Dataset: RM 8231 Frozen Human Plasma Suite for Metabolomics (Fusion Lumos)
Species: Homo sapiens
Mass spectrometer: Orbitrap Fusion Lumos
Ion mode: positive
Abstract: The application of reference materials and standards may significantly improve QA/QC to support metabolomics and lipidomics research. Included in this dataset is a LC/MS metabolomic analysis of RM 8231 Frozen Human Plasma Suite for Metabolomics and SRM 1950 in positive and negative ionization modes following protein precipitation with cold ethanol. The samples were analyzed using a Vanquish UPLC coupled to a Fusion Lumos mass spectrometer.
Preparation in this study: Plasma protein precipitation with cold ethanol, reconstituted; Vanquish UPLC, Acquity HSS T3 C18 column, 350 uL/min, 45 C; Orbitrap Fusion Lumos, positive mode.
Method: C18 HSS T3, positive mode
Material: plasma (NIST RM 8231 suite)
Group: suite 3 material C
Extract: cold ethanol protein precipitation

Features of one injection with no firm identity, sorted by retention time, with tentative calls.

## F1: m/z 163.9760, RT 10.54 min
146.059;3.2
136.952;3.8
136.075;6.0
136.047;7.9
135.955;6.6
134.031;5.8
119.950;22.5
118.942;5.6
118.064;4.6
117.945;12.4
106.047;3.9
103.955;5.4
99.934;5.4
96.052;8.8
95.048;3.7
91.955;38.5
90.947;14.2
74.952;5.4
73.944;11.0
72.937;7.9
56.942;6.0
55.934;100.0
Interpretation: Likely inorganic or metal-containing ion.

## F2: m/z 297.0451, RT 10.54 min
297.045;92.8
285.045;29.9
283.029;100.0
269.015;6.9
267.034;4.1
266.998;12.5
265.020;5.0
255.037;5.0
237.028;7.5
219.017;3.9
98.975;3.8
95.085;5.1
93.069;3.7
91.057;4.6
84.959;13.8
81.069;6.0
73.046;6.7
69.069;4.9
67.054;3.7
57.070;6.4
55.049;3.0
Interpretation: Low-mass fragments fit 95.085 C7H11+, 81.069 C6H9+, 57.070 C4H9+. No confident formula. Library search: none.

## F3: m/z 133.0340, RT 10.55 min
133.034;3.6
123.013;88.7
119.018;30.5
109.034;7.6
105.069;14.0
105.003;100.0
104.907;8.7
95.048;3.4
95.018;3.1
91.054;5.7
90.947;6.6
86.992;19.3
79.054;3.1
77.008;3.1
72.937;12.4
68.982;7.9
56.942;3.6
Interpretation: Reads as magnesium adduct ion (MgC3H9O4+).

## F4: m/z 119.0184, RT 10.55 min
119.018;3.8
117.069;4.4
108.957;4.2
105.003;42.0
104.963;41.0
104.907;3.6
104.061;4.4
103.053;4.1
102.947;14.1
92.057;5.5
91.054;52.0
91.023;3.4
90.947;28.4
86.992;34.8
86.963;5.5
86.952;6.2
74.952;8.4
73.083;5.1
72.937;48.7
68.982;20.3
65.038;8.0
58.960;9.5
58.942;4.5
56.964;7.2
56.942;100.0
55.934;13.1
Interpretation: Likely inorganic or metal-containing ion.

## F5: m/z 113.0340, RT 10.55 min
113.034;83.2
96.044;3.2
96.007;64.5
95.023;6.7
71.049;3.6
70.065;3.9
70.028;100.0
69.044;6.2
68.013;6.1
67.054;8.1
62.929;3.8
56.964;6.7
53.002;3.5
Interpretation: Tentatively Uracil, O=c1cc[nH]c(=O)[nH]1 (C4H4N2O2, [M+H]+). Likely class: Diazines.
Structure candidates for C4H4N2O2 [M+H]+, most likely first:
  Uracil, O=c1cc[nH]c(=O)[nH]1: 61%
  none of these: 39%
Peaks:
  68.013: C3H2NO+ loss of CH3NO
  69.044: C3H5N2+ loss of CO2
  70.028: C3H4NO+ loss of HNCO
  95.023: C4H3N2O+ loss of H2O
  96.007: C4H2NO2+ loss of NH3
  113.034: C4H5N2O2+ (precursor)

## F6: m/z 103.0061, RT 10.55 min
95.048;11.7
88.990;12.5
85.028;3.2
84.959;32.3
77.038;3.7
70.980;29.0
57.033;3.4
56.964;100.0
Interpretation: Likely inorganic or metal-containing ion.

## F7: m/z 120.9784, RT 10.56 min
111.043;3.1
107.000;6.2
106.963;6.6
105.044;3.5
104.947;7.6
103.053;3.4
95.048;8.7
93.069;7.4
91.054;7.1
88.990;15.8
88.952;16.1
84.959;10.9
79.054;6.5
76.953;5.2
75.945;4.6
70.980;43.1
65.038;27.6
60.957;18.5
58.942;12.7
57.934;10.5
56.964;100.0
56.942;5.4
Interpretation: Neutral losses: CH4O to 88.952, C2H4O2 to 60.957. No confident formula. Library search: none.

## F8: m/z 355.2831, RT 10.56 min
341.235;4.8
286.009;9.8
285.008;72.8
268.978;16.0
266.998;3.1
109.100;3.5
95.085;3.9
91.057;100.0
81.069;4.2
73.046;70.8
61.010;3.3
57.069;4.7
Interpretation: Likely siloxane background ion.

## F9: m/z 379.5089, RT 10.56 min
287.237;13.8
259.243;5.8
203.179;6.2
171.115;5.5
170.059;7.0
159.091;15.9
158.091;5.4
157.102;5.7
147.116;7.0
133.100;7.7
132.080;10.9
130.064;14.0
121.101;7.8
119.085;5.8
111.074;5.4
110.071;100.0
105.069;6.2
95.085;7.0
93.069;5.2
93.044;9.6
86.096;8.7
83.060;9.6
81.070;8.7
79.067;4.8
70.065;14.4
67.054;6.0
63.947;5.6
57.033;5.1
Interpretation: Low-mass fragments fit 159.091 C10H11N2+, 158.091 C6H12N3O2+, 147.116 C11H15+, 133.100 C10H13+, 132.080 C9H10N+, 130.064 C9H8N+, 121.101 C9H13+, 119.085 C9H11+, 110.071 C5H8N3+, 105.069 C8H9+, 95.085 C7H11+, 93.069 C7H9+, 93.044 C5H5N2+, 86.096 C5H12N+, 83.060 C4H7N2+, 81.070 C6H9+, 70.065 C4H8N+, 67.054 C5H7+, 57.033 C3H5O+. No confident formula. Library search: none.

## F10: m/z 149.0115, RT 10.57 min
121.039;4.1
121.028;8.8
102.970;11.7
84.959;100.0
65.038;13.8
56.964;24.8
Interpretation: Reads as calcium adduct ion (CaC3H9O4+). A better scan would help confirm this.

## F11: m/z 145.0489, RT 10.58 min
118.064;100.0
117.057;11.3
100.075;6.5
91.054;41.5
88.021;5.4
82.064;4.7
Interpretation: Ion formula probably C6H9O4+. A better scan would help confirm this. Much of the strong signal is not assigned to this ion.

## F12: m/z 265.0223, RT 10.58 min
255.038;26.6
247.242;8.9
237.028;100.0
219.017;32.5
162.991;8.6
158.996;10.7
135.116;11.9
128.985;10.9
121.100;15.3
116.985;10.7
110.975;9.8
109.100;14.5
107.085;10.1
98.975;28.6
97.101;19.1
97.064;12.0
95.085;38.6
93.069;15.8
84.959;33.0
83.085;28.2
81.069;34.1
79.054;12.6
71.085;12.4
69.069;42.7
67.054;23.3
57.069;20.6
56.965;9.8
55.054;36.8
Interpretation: Neutral losses: CO to 237.028, CH2O2 to 219.017, C6H12O6 to 84.959. Low-mass fragments fit 57.069 C4H9+, 55.054 C4H7+. No confident formula. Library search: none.

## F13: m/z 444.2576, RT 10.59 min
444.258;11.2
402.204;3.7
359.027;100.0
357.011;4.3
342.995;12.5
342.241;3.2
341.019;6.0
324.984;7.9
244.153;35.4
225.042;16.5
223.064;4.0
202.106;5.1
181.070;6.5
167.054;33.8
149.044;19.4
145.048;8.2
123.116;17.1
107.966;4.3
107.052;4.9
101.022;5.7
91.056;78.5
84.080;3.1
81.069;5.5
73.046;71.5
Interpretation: Likely siloxane background ion.

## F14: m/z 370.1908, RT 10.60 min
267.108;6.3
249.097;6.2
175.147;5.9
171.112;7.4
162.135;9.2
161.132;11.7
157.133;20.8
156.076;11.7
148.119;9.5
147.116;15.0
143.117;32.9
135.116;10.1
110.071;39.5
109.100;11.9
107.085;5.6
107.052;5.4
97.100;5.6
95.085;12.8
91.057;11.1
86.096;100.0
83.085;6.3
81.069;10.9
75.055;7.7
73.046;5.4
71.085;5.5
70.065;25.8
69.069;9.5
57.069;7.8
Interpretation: Low-mass fragments fit 171.112 C8H15N2O2+, 157.133 C8H17N2O+, 156.076 C6H10N3O2+, 147.116 C11H15+, 143.117 C7H15N2O+, 135.116 C10H15+, 110.071 C5H8N3+, 109.100 C8H13+, 107.085 C8H11+, 97.100 C7H13+, 95.085 C7H11+, 86.096 C5H12N+, 83.085 C6H11+, 81.069 C6H9+, 75.055 C2H7N2O+, 71.085 C5H11+, 70.065 C4H8N+, 69.069 C5H9+, 57.069 C4H9+. No confident formula. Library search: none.

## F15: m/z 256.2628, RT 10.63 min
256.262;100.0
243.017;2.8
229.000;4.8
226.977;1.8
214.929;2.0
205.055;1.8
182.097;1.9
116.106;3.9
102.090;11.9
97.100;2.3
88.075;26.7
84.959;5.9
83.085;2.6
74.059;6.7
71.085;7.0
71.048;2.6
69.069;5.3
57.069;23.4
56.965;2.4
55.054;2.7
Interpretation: Likely Palmitamide, CCCCCCCCCCCCCCCC(N)=O or a close isomer (C16H33NO, [M+H]+).
Structure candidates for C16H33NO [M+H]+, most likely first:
  Palmitamide, CCCCCCCCCCCCCCCC(N)=O: 85%
  none of these: 15%
Peaks:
  55.054: C4H7+
  57.069: C4H9+
  69.069: C5H9+
  71.048: C4H7O+
  71.085: C5H11+
  74.059: C3H8NO+
  83.085: C6H11+
  88.075: C4H10NO+
  97.100: C7H13+
  102.090: C5H12NO+
  116.106: C6H14NO+
  256.262: C16H34NO+ (precursor)

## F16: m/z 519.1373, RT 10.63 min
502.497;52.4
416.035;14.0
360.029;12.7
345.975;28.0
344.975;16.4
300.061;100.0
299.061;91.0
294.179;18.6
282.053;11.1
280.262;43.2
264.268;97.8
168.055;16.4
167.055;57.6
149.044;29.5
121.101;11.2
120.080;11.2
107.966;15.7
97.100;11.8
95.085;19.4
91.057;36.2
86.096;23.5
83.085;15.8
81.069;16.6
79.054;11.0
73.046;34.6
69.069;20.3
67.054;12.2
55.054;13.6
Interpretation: Likely siloxane background ion. A better scan would help confirm this.

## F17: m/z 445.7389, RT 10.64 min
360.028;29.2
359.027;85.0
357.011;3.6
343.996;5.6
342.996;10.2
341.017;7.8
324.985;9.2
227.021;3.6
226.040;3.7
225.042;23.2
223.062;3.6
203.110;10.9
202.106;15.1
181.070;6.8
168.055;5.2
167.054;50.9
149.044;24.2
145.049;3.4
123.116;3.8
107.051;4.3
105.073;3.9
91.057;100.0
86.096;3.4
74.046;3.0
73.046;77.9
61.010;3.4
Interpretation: Likely siloxane background ion.

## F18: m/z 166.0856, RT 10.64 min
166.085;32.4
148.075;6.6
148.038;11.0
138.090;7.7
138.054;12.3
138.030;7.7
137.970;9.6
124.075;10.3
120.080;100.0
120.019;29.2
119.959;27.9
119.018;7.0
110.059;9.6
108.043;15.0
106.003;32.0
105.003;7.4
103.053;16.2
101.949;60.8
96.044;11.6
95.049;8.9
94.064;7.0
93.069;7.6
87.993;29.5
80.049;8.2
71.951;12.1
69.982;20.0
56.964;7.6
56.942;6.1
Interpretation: Tentatively Phenylalanine, NC(Cc1ccccc1)C(=O)O (C9H11NO2, [M+H]+).
Structure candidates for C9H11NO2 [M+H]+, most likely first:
  Phenylalanine, NC(Cc1ccccc1)C(=O)O: 58%
  none of these: 42%
Peaks:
  80.049: C5H6N+ loss of C4H6O2
  93.069: C7H9+ loss of C2H3NO2
  94.064: C6H8N+ loss of C3H4O2
  95.049: C6H7O+ loss of C3H5NO
  96.044: C5H6NO+ loss of C4H6O
  103.053: C8H7+ loss of CH5NO2
  108.043: C6H6NO+ loss of C3H6O
  110.059: C6H8NO+ loss of C3H4O
  120.019: C7H4O2+•
  120.080: C8H10N+ loss of CH2O2
  124.075: C7H10NO+ loss of C2H2O
  138.054: C7H8NO2+ loss of C2H4
  138.090: C8H12NO+ loss of CO
  148.075: C9H10NO+ loss of H2O
  166.085: C9H12NO2+ (precursor)

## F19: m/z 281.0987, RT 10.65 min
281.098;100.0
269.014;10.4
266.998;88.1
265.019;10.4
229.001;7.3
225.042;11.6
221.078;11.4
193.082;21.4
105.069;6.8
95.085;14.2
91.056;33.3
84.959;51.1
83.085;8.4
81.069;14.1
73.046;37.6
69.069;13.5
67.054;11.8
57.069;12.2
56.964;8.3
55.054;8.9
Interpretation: Reads as calcium adduct ion (CaC12H21N2OS+).
